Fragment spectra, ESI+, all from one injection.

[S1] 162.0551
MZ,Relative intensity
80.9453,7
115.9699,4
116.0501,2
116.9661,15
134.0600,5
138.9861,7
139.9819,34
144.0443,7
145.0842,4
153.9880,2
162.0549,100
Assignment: Ion formula C9H8NO2+; adduct and structure open. May be an in-source fragment. It comes off at 4.5 min. CE 30.

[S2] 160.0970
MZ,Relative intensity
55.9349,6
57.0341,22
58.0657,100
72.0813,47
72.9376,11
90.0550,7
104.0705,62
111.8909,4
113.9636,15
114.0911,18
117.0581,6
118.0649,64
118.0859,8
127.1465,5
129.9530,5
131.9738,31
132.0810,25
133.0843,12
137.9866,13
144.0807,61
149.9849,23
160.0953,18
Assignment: C7H14NO3+; most likely C7H13NO3 as [M+H]+. No structure assigned. It comes off at 4.4 min. CE 30.

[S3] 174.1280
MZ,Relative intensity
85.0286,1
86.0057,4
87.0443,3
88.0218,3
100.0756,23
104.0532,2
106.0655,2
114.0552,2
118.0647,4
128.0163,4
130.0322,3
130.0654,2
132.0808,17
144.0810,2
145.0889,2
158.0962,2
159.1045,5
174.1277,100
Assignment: Ion formula C12H16N+; adduct and structure open. It comes off at 4.5 min. CE 30.

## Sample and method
MS platform: Thermo Scientific Q Exactive Plus
MassIVE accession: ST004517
